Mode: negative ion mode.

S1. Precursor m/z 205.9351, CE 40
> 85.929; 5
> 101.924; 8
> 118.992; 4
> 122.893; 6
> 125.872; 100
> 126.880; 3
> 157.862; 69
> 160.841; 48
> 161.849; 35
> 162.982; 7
Reads as inorganic or metal-containing ion. Estimated probability 0.80. The spectrum may be mixed. It comes off at 3.4 min.

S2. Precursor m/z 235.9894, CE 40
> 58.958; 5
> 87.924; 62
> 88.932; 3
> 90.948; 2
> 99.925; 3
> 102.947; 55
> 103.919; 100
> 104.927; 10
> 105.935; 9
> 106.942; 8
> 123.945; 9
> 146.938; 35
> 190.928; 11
Reads as inorganic or metal-containing ion. Estimated probability 0.80. The spectrum may be mixed. It comes off at 3.4 min.

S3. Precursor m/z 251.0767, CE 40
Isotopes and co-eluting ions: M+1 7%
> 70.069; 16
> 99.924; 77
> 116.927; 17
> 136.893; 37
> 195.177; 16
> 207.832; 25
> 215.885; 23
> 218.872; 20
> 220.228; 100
Reads as inorganic or metal-containing ion. Estimated probability 0.80. It comes off at 3.4 min.

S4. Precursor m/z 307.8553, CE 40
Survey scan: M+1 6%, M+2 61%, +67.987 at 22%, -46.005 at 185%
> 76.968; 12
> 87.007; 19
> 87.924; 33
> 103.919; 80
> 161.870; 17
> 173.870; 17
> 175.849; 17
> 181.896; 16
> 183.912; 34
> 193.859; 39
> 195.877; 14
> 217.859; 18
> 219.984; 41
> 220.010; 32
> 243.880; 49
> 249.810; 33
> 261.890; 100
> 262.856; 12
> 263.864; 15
Reads as inorganic or metal-containing ion. Estimated probability 0.80. It comes off at 3.4 min.

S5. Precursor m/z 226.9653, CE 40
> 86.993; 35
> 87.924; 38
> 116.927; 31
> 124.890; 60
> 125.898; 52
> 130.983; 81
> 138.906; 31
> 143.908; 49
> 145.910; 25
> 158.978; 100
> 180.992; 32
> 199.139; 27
Reads as inorganic or metal-containing ion. Estimated probability 0.80. The spectrum may be mixed. It comes off at 3.4 min.

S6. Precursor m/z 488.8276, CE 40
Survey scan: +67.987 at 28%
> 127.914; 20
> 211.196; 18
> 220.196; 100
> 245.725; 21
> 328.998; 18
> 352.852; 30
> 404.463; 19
Reads as inorganic or metal-containing ion. A better scan would help confirm this. Estimated probability 0.78. It comes off at 3.4 min.

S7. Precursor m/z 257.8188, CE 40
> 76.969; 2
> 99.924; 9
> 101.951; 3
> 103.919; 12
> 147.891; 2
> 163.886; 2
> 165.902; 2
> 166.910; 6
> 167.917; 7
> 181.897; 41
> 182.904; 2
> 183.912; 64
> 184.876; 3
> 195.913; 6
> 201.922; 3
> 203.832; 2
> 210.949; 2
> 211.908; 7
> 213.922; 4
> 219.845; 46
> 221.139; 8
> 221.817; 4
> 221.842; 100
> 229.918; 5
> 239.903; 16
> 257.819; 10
Reads as inorganic or metal-containing ion. Estimated probability 0.80. The spectrum may be mixed. It comes off at 3.4 min.

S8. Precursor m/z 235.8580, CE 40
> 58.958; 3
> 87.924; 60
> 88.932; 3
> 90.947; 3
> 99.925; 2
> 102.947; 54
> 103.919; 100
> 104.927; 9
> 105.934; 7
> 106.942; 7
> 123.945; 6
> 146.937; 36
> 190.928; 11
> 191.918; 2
Reads as inorganic or metal-containing ion. Estimated probability 0.80. The spectrum may be mixed. It comes off at 3.4 min.

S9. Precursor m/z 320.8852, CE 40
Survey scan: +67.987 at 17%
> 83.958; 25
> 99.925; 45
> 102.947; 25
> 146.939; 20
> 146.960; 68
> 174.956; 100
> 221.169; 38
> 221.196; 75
Reads as inorganic or metal-containing ion. Estimated probability 0.80. It comes off at 3.4 min.

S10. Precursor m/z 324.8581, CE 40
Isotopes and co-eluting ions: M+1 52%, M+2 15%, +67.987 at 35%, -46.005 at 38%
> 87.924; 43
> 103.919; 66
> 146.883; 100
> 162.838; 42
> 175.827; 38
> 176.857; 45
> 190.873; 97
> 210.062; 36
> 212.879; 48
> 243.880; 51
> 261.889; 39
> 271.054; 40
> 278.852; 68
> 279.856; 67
Reads as inorganic or metal-containing ion. Estimated probability 0.80. It comes off at 3.4 min.

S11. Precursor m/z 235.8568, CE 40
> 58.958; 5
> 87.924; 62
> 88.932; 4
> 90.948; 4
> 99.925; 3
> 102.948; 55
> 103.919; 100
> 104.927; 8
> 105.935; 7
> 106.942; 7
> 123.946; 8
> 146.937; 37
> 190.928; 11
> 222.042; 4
Reads as inorganic or metal-containing ion. Estimated probability 0.80. The spectrum may be mixed. It comes off at 3.4 min.

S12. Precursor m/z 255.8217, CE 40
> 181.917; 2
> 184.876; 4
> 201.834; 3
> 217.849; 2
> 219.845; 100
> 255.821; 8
Reads as inorganic or metal-containing ion. Estimated probability 0.80. It comes off at 3.4 min.

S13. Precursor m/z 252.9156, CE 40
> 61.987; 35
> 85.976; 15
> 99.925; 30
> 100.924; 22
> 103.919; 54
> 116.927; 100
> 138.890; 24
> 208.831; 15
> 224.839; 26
Reads as inorganic or metal-containing ion. Estimated probability 0.80. The spectrum may be mixed. It comes off at 3.4 min.

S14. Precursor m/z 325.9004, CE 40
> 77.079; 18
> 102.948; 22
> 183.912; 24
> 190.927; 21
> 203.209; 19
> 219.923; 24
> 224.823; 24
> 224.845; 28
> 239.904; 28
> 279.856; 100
Reads as inorganic or metal-containing ion. Estimated probability 0.80. The spectrum may be mixed. It comes off at 3.4 min.

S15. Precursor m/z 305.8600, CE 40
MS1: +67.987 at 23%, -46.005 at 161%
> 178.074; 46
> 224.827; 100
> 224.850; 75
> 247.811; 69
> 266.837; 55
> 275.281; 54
Reads as inorganic or metal-containing ion. Estimated probability 0.65. It comes off at 3.4 min.

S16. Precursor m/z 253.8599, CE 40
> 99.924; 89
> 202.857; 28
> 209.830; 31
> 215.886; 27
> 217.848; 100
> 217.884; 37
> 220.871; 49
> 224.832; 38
Reads as inorganic or metal-containing ion. Estimated probability 0.80. The spectrum may be mixed. It comes off at 3.4 min.

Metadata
Species: Edwardsiella tarda
Mass spectrometer: Agilent 6470A
Medium: M9 minimal medium
Material: Bacterial cells
Strain: ATCC 15947
Time: 5 h
Treatment: exogenous L-arginine
This injection: sample source: Wild-type
Study: Impact of Exogenous Arginine Addition on the Bacterial Metabolome
